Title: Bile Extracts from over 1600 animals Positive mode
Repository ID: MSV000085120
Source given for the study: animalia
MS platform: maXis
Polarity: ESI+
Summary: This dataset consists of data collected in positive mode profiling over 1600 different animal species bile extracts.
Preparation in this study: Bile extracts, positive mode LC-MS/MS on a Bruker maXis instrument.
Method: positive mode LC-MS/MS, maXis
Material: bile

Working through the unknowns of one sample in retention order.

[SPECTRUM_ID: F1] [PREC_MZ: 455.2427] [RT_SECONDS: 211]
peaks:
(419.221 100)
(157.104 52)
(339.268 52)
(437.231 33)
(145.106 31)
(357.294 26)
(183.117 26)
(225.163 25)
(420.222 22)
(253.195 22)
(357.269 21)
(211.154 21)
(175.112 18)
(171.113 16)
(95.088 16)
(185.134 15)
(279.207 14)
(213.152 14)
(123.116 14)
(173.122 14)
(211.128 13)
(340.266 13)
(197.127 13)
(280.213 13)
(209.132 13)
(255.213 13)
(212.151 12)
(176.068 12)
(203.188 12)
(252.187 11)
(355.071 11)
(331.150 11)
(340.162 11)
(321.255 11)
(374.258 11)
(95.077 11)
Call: The ion is C24H39O6S+. This scan alone may not settle the call.

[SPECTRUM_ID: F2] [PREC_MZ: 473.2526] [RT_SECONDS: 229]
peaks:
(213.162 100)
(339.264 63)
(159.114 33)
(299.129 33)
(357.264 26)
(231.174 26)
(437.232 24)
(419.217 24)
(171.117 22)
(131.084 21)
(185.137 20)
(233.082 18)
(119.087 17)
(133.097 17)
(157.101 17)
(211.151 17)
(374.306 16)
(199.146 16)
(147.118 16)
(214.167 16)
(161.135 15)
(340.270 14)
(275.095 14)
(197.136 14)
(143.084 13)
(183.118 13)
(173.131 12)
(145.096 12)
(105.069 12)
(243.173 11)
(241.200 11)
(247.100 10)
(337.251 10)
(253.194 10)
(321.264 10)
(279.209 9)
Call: Precursor loses 2 H2O to 437.232. Small ions: 147.118 C11H15+.

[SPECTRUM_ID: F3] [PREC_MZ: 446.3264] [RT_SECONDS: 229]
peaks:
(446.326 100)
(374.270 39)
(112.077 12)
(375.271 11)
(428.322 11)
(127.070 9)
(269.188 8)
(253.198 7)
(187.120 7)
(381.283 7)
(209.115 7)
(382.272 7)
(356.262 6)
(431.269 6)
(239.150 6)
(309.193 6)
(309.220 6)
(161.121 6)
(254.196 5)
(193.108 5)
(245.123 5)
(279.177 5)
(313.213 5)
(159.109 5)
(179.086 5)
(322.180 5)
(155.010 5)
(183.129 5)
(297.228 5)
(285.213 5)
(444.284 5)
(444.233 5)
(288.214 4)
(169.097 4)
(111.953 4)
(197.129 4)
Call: Tentative composition C27H44NO4+.

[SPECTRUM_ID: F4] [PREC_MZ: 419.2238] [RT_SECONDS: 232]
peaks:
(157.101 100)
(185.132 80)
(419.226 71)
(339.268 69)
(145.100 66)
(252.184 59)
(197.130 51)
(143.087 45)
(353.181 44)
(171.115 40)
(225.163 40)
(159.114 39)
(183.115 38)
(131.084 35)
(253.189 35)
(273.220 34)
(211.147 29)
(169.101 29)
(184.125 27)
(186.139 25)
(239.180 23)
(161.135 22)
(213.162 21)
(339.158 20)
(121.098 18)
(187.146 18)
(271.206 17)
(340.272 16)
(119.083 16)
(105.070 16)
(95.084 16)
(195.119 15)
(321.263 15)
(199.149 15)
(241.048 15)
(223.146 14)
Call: Precursor loses SO3 to 339.268. Small ions: 169.101 C13H13+, 157.101 C12H13+, 105.070 C8H9+.

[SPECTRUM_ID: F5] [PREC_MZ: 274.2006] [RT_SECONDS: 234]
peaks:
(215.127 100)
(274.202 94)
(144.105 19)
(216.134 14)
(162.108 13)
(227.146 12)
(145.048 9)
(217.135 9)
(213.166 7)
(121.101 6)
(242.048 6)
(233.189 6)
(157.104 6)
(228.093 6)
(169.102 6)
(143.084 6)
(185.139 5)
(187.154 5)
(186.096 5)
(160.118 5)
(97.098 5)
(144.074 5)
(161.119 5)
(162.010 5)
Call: Precursor loses C3H9N to 215.127. Formula candidates: C14H28NO4+ 0.21.

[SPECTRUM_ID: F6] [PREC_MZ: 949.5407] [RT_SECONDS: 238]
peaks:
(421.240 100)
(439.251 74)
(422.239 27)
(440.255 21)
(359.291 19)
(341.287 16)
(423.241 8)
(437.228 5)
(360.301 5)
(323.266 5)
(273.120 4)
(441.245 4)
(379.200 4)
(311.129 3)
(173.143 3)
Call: Tentative composition C48H85O14S2+. Another ion of the same compound would help confirm this. (p = 0.52).
Peaks: 273.120 C9H21O9+; 341.287 C21H41OS+; 359.291 C24H39O2+

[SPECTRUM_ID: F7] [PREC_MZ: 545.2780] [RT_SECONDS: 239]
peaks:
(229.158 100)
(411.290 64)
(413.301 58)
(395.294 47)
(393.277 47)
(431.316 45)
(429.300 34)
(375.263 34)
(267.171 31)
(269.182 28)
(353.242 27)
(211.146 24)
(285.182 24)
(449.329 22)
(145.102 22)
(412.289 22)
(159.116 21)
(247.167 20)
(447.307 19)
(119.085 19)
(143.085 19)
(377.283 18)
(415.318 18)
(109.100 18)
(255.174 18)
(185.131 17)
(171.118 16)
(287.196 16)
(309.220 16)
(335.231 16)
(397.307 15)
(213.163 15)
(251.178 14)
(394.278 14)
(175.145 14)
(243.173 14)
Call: Tentative composition C27H45O9S+. This scan alone may not settle the call. (p = 0.77).
Peaks: 109.100 C8H13+; 119.085 C9H11+; 143.085 C11H11+; 145.102 C11H13+; 159.116 C12H15+; 171.118 C13H15+; 185.131 C14H17+; 211.146 C16H19+; 213.163 C16H21+; 229.158 C16H21O+; 243.173 C17H23O+; 247.167 C16H23O2+; 251.178 C19H23+; 255.174 C18H23O+; 267.171 C19H23O+; 377.283 C24H41OS+ (loss of C3H4O8); 395.294 C24H43O2S+ (loss of C3H2O7); 411.290 C24H43O3S+ (loss of C3H2O6); 429.300 C24H45O4S+ (loss of C3O5); 447.307 C27H43O5+ (loss of H2O4S); 449.329 C27H45O5+ (loss of O4S)

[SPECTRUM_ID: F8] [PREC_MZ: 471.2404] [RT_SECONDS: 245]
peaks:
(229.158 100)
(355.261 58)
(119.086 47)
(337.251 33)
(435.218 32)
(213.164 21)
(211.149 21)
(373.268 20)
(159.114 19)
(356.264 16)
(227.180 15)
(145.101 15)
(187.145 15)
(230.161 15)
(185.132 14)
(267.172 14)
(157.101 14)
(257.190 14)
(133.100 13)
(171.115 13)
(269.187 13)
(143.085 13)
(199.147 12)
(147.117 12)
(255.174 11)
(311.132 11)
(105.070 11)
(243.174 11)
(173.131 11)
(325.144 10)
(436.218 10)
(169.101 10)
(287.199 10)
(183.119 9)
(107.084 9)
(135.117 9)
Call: Tentative composition C24H39O7S+. Class: Steroids and steroid derivatives. (p = 0.51).
Peaks: 105.070 C8H9+; 107.084 C8H11+; 119.086 C9H11+; 133.100 C10H13+; 135.117 C10H15+; 143.085 C11H11+; 145.101 C11H13+; 147.117 C11H15+; 157.101 C12H13+; 169.101 C13H13+; 173.131 C13H17+; 183.119 C11H19S+; 185.132 C14H17+; 199.147 C15H19+; 213.164 C16H21+; 227.180 C17H23+; 229.158 C16H21O+; 243.174 C17H23O+; 255.174 C18H23O+; 257.190 C18H25O+; 287.199 C19H27O2+ (loss of C5H12O5S); 311.132 C16H23O4S+ (loss of C8H16O3); 325.144 C17H25O4S+ (loss of C7H14O3); 435.218 C24H35O5S+ (loss of 2 H2O)

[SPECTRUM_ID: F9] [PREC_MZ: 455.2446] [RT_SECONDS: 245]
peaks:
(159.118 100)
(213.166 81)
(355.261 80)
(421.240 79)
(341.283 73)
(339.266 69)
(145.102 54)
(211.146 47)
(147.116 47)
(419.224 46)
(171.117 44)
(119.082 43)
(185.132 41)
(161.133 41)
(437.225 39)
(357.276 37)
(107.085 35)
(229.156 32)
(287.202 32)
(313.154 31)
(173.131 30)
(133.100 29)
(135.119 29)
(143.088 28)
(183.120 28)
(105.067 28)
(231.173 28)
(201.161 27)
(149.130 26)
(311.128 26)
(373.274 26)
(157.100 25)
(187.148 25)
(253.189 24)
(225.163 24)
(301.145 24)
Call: The ion is C24H39O6S+. Class: Steroids and steroid derivatives. This scan alone may not settle the call. (p = 0.97).
Peaks: 107.085 C8H11+; 133.100 C10H13+; 143.088 C8H15S+; 145.102 C11H13+; 147.116 C11H15+; 157.100 C12H13+; 159.118 C12H15+; 161.133 C12H17+; 171.117 C13H15+; 173.131 C13H17+; 183.120 C11H19S+; 185.132 C14H17+; 187.148 C14H19+; 211.146 C16H19+; 213.166 C13H25S+; 225.163 C17H21+; 229.156 C16H21O+; 231.173 C16H23O+; 301.145 C15H25O4S+ (loss of C9H14O2); 311.128 C16H23O4S+ (loss of C8H16O2); 355.261 C24H35O2+ (loss of H4O4S); 357.276 C24H37O2+ (loss of H2O4S); 373.274 C24H37O3+ (loss of H2O3S); 419.224 C24H35O4S+ (loss of 2 H2O)

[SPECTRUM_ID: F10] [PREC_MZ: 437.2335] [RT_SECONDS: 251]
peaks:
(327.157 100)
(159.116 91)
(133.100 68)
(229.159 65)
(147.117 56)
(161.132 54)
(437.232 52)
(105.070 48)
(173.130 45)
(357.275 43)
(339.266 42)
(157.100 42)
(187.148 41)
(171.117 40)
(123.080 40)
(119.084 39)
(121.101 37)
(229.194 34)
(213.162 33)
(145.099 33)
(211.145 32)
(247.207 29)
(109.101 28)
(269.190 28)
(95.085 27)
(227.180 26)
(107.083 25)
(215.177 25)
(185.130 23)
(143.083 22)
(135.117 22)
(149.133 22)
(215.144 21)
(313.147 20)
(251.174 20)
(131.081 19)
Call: Precursor loses SO3 to 357.275. Small ions: 171.117 C13H15+, 149.133 C11H17+, 147.117 C11H15+, 121.101 C9H13+, 105.070 C8H9+. Formula candidates: C22H38NaO5S+ 0.17.

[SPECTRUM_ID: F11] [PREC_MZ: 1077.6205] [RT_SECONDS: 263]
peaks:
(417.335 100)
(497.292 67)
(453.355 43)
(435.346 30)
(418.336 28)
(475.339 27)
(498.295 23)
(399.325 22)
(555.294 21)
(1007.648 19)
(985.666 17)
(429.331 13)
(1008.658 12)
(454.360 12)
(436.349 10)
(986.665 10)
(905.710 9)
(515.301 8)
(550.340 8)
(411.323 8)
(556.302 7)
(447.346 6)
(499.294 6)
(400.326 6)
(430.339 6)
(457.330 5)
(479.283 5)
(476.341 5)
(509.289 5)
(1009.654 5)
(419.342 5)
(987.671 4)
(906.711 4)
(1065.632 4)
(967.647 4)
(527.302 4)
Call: Tentative composition C54H97N2O15S2+. Another ion of the same compound would help confirm this. (p = 0.60).
Peaks: 1007.648 C51H95N2O15S+ (loss of C3H2S)

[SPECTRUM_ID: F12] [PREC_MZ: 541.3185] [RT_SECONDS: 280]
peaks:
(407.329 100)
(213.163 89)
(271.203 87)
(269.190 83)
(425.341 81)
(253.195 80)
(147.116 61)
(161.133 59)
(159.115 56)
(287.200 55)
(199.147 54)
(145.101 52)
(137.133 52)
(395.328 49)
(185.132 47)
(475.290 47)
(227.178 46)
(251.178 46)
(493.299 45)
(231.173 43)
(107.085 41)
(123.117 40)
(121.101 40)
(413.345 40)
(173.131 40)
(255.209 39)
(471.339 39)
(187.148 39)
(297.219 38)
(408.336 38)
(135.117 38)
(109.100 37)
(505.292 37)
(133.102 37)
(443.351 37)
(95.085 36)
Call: Tentative composition C29H49O7S+. Another ion of the same compound would help confirm this. (p = 0.85).
Peaks: 95.085 C7H11+; 107.085 C8H11+; 109.100 C8H13+; 121.101 C9H13+; 123.117 C9H15+; 133.102 C10H13+; 135.117 C10H15+; 137.133 C10H17+; 145.101 C11H13+; 147.116 C11H15+; 159.115 C12H15+; 161.133 C12H17+; 173.131 C13H17+; 185.132 C14H17+; 187.148 C14H19+; 199.147 C15H19+; 213.163 C16H21+; 227.178 C17H23+; 231.173 C16H23O+; 251.178 C19H23+; 253.195 C19H25+; 255.209 C19H27+; 269.190 C19H25O+; 271.203 C19H27O+; 287.200 C19H27O2+; 297.219 C21H29O+; 395.328 C28H43O+ (loss of CH6O6S); 425.341 C26H49O2S+ (loss of C3O5); 443.351 C29H47O3+ (loss of H2O4S); 475.290 C28H43O4S+ (loss of CH6O3); 493.299 C28H45O5S+ (loss of CH4O2)

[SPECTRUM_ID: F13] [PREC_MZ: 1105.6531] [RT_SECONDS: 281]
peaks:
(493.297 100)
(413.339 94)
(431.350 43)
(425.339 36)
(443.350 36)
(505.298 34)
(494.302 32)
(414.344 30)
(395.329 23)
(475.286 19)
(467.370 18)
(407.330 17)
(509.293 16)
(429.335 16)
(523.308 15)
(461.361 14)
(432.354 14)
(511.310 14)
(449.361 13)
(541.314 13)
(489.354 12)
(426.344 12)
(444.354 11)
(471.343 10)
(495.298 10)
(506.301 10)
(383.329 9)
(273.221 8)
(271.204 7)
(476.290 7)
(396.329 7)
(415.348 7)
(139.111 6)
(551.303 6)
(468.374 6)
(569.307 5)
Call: Tentative composition C60H97O18+. Class: Steroids and steroid derivatives. Another ion of the same compound would help confirm this. (p = 0.87).
Peaks: 139.111 C9H15O+; 271.204 C19H27O+; 273.221 C19H29O+; 383.329 C27H43O+; 395.329 C28H43O+; 407.330 C29H43O+; 413.339 C28H45O2+; 425.339 C29H45O2+; 429.335 C28H45O3+; 431.350 C28H47O3+; 443.350 C29H47O3+; 449.361 C28H49O4+; 461.361 C29H49O4+; 471.343 C30H47O4+; 511.310 C24H47O11+

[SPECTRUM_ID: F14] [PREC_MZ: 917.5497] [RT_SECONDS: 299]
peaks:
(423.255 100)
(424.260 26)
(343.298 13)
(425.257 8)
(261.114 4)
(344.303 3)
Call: Tentative composition C46H74N10NaO8+. Another ion of the same compound would help confirm this. (p = 0.64)

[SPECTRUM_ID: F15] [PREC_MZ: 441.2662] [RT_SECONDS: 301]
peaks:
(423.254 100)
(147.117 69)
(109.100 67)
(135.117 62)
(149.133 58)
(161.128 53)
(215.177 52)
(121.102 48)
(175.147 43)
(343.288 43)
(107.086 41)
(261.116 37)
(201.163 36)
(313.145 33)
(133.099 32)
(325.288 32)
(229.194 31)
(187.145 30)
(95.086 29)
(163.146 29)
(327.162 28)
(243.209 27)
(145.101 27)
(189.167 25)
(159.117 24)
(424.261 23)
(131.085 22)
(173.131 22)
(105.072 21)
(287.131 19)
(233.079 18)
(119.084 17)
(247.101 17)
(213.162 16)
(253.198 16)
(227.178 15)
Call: Precursor loses H2O to 423.254, H3PO4 to 343.288. Small ions: 159.117 C12H15+, 149.133 C11H17+, 147.117 C11H15+, 145.101 C11H13+, 135.117 C10H15+, 131.085 C10H11+, 121.102 C9H13+, 107.086 C8H11+, 95.086 C7H11+.

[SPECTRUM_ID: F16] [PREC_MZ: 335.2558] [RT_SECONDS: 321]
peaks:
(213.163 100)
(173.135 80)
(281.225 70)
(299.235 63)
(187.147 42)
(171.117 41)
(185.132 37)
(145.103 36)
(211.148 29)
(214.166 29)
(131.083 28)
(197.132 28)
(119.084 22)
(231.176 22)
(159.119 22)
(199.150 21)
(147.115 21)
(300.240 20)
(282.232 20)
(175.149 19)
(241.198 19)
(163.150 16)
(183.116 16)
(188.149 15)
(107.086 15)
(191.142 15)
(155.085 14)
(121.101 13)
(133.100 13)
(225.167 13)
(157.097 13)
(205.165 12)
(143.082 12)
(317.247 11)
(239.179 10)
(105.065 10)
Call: Tentative composition C21H35O3+. Much of the strong signal is not assigned to this ion.
